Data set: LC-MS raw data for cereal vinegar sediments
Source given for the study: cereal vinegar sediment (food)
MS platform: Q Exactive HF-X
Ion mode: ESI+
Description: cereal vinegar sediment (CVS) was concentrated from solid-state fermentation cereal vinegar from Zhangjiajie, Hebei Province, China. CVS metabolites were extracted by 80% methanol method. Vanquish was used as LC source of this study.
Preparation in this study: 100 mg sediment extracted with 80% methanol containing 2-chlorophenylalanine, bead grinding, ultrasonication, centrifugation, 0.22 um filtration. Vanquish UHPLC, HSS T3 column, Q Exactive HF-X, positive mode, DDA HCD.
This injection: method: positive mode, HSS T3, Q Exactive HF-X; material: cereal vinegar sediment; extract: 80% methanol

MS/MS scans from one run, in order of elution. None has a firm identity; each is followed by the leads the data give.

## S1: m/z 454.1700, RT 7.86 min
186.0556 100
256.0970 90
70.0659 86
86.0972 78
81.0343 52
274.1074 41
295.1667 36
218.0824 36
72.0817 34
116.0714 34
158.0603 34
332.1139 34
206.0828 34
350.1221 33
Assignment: Neutral losses: C6H12O6 to 274.1074. By mass alone: 116.0714 C5H10NO2+, 86.0972 C5H12N+, 81.0343 C5H5O+, 72.0817 C4H10N+, 70.0659 C4H8N+. Often a marker: 86.0972 (leucine or isoleucine immonium), 70.0659 (proline immonium); isomers are possible. No formula scored well. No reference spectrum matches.

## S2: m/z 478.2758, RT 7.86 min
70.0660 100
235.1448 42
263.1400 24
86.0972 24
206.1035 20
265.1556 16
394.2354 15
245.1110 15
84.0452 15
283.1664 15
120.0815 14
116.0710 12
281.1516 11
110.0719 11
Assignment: Tentative composition C21H40N3O9+. The call may need more than this one scan.
Fragment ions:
m/z 70.0660 C4H8N+
m/z 84.0452 C4H6NO+
m/z 86.0972 C5H12N+
m/z 110.0719 C5H8N3+
m/z 116.0710 C5H10NO2+
m/z 120.0815 C8H10N+
m/z 206.1035 C8H16NO5+
m/z 235.1448 C13H19N2O2+
m/z 283.1664 C14H23N2O4+
m/z 394.2354 C20H32N3O5+ (loss of CH8O4)

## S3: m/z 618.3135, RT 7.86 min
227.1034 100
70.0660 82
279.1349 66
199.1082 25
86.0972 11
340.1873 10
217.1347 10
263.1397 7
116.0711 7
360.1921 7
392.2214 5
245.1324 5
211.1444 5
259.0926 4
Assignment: [M+H]+ of C30H43N5O9; a weak lead is CC(C)CC(NC(=O)C(CCC(=O)O)NC(=O)C1CCCN1)C(=O)N1CCCC1C(=O)NC(Cc1ccc(O)cc1)C(=O)O or something close to it. Likely class: Polypeptides.
Fragment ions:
m/z 70.0660 C4H8N+
m/z 86.0972 C5H12N+
m/z 116.0711 C5H10NO2+
m/z 199.1082 C9H15N2O3+
m/z 211.1444 C11H19N2O2+
m/z 217.1347 C13H17N2O+
m/z 227.1034 C10H15N2O4+
m/z 263.1397 C14H19N2O3+
m/z 279.1349 C14H19N2O4+
m/z 340.1873 C16H26N3O5+
m/z 360.1921 C19H26N3O4+

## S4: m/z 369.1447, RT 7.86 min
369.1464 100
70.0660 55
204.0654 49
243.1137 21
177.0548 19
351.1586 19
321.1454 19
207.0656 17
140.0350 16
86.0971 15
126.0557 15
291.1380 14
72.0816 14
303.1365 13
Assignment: By mass alone: 140.0350 C6H6NO3+, 126.0557 C6H8NO2+, 86.0971 C5H12N+, 72.0816 C4H10N+, 70.0660 C4H8N+. Often a marker: 86.0971 (leucine or isoleucine immonium), 70.0660 (proline immonium); isomers are possible. No formula scored well. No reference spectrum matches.

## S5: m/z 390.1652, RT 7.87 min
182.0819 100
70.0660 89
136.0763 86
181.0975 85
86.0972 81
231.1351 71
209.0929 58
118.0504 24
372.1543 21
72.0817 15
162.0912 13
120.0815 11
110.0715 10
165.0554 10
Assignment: Tentative composition C19H24N3O6+.
Fragment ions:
m/z 70.0660 C4H8N+
m/z 72.0817 C4H10N+
m/z 86.0972 C5H12N+
m/z 110.0715 C5H8N3+
m/z 118.0504 C4H8NO3+
m/z 120.0815 C8H10N+
m/z 136.0763 C8H10NO+
m/z 162.0912 C10H12NO+
m/z 165.0554 C9H9O3+
m/z 181.0975 C9H13N2O2+
m/z 182.0819 C9H12NO3+
m/z 209.0929 C10H13N2O3+
m/z 231.1351 C10H19N2O4+

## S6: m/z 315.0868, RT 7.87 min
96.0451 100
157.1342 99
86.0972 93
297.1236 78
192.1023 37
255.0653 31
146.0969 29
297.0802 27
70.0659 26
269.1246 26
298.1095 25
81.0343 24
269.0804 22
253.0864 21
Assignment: Reads as metal adduct ion.

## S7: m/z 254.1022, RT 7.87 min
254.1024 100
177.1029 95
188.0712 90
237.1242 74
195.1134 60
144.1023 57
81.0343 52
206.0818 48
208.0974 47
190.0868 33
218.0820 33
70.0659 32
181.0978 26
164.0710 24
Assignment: Ion C12H16NO5+, likely [M+H]+ of C12H15NO5; structure open.
Fragment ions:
m/z 70.0659 C4H8N+
m/z 81.0343 C5H5O+
m/z 164.0710 C9H10NO2+ (loss of C3H6O3)
m/z 188.0712 C11H10NO2+ (loss of CH6O3)
m/z 190.0868 C11H12NO2+ (loss of CH2O2 + H2O)
m/z 206.0818 C11H12NO3+ (loss of CH4O2)
m/z 208.0974 C11H14NO3+ (loss of CH2O2)
m/z 218.0820 C12H12NO3+ (loss of 2 H2O)
m/z 254.1024 precursor

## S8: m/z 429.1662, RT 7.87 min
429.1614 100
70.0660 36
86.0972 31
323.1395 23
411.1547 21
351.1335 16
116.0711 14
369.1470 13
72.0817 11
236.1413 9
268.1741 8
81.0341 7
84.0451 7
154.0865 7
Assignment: Neutral losses: C2H4O2 to 369.1470. Formula candidates: C22H25N2O7+ 0.58. The first would be C22H24N2O7 as [M+H]+. Under C22H25N2O7+: fragments: 369.1470 C20H21N2O5+, 323.1395 C19H19N2O3+, 154.0865 C8H12NO2+, 116.0711 C5H10NO2+, 86.0972 C5H12N+, 84.0451 C4H6NO+, 81.0341 C5H5O+, 72.0817 C4H10N+, 70.0660 C4H8N+. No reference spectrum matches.
